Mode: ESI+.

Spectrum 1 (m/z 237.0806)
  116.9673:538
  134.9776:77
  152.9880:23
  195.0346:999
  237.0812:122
Probably not a sample metabolite as such: calcium adduct ion, CaC8H21O3S+. (p = 0.93). RT 46.6 min.

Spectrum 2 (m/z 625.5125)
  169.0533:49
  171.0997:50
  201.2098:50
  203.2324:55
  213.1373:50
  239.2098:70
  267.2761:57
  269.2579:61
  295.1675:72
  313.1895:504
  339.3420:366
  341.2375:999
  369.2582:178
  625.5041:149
Composition C41H69O4+; not identified further. A better scan would help confirm this. Much of the strong signal is not assigned to this ion. RT 46.8 min.

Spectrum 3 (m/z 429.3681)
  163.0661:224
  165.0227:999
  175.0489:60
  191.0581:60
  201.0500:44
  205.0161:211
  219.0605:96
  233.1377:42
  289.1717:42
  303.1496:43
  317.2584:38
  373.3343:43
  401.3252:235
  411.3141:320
Composition C29H49O2+; not identified further. A better scan would help confirm this. Much of the strong signal is not assigned to this ion. RT 47.0 min.

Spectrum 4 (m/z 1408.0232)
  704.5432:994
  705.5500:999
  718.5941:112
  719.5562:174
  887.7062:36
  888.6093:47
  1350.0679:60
Tentative composition C76H149N2O16P2+. Another ion of the same compound would help confirm this. Much of the strong signal is not assigned to this ion. RT 47.0 min.

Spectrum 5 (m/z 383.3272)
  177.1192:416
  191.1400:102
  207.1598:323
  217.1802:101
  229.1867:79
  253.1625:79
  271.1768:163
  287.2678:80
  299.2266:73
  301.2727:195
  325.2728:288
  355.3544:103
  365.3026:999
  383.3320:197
Composition C27H43O+; not identified further. A better scan would help confirm this. Much of the strong signal is not assigned to this ion. RT 47.1 min.

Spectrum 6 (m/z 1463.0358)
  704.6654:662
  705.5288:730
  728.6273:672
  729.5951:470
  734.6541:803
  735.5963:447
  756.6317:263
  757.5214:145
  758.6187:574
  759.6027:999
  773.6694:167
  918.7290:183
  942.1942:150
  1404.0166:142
Tentative composition C76H154NO20P2+. Another ion of the same compound would help confirm this. Much of the strong signal is not assigned to this ion. RT 47.1 min.

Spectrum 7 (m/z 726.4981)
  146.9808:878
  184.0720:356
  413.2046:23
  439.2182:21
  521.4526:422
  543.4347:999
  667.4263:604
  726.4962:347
Ion C38H74NNaO8P+, likely [M+Na]+ of C38H74NO8P; structure open. Likely class: Glycerophospholipids. (p = 0.87). RT 47.1 min.
Peaks:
726.4962 C38H74NNaO8P+ (precursor)
667.4263 C35H65NaO8P+
543.4347 C33H60NaO4+
146.9808 C2H5NaO4P+

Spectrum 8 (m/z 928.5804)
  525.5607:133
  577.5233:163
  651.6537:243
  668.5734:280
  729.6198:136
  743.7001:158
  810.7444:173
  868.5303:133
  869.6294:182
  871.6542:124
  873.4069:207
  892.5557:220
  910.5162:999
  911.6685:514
Tentative composition C49H87NO13P+. Another ion of the same compound would help confirm this. Much of the strong signal is not assigned to this ion. RT 47.2 min.

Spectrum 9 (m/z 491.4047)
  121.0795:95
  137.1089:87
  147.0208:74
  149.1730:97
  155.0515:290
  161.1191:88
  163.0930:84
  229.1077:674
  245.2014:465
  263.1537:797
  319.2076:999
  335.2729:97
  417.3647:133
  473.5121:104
Composition C31H55O4+; not identified further. A better scan would help confirm this. Much of the strong signal is not assigned to this ion. RT 47.4 min.

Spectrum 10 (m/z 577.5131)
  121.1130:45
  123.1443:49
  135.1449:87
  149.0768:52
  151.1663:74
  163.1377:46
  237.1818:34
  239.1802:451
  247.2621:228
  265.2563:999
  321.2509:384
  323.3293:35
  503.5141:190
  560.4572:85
Composition C37H69O4+; not identified further. A better scan would help confirm this. RT 47.5 min.

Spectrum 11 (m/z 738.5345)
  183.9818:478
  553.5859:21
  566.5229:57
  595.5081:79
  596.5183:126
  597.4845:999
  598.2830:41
Tentative composition C42H77NO7P+. A better scan would help confirm this. (p = 0.57). RT 47.5 min.
Peaks:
597.4845 C39H65O4+

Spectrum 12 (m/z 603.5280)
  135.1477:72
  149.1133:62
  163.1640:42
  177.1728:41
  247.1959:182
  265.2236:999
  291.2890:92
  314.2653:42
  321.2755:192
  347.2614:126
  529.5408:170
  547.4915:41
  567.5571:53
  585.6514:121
Composition C39H71O4+; not identified further. A better scan would help confirm this. Much of the strong signal is not assigned to this ion. RT 47.5 min.

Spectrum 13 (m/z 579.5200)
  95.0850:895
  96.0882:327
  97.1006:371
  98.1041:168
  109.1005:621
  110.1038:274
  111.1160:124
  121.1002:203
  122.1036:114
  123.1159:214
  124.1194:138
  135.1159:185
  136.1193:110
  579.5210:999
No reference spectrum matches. Candidate ion formulas, none certain: C39H67N2O+, score 0.12. By mass alone: 135.1159 C10H15+, 123.1159 C9H15+, 121.1002 C9H13+, 111.1160 C8H15+, 109.1005 C8H13+, 97.1006 C7H13+, 95.0850 C7H11+. RT 47.6 min.

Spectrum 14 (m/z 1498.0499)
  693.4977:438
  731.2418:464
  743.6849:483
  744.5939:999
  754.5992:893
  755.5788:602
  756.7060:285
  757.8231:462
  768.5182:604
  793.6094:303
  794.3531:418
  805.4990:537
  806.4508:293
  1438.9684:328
Tentative composition C84H152N2NaO14P2+. Another ion of the same compound would help confirm this. Much of the strong signal is not assigned to this ion. RT 47.6 min.

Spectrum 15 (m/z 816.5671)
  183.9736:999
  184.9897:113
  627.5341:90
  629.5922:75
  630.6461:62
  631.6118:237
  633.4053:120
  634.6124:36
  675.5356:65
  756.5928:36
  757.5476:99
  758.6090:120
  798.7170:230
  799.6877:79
Tentative composition C44H83NO10P+. RT 47.6 min.

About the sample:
Source: Mus musculus
Preparation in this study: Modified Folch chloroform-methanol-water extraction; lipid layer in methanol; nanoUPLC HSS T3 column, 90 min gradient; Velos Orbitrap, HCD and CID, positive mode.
Strain: C57BL/6J
Material: lung
Method: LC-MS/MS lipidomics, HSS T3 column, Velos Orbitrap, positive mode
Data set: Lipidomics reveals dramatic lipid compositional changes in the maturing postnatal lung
